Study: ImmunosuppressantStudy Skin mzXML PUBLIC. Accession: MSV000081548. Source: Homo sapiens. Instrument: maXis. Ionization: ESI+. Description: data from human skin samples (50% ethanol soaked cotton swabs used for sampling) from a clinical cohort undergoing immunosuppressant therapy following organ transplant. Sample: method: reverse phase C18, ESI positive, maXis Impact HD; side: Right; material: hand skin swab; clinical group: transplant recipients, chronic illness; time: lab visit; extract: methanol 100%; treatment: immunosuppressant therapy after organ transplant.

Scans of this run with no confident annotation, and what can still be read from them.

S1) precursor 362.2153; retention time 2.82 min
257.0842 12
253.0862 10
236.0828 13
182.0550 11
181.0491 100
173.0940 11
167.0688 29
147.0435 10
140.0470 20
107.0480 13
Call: No annotation.

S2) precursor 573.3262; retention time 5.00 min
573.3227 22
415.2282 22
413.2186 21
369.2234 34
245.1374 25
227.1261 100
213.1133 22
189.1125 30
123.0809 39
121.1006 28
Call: Small ions: 123.0809 C8H11O+, 121.1006 C9H13+.

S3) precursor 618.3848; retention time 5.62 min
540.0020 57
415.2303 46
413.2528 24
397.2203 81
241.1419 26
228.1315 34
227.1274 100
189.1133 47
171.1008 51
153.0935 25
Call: Tentative composition C31H56NO11+.

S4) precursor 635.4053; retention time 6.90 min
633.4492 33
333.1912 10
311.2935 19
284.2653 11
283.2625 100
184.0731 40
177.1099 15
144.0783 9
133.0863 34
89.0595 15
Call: Small ions: 133.0863 C6H13O3+, 89.0595 C4H9O2+.

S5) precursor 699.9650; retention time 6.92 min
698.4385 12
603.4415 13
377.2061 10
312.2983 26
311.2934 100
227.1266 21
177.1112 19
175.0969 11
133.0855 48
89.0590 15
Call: Small ions: 89.0590 C4H9O2+.

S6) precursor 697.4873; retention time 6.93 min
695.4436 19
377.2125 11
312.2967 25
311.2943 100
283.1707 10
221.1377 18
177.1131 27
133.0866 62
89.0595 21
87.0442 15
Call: Tentative composition C39H69O10+.
Peaks:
- 377.2125 C25H29O3+
- 311.2943 C20H39O2+
- 283.1707 C19H23O2+
- 87.0442 C4H7O2+

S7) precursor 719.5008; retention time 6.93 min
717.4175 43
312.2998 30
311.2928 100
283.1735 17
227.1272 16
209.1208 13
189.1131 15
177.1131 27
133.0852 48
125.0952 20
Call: Tentative composition C42H72O7P+. Another ion of the same compound would help confirm this.
Peaks:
- 311.2928 C20H39O2+
- 227.1272 C12H19O4+
- 189.1131 C9H17O4+
- 125.0952 C8H13O+

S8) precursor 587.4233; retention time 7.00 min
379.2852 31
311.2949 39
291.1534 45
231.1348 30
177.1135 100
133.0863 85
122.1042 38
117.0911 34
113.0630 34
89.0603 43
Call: Small ions: 133.0863 C6H13O3+, 89.0603 C4H9O2+.
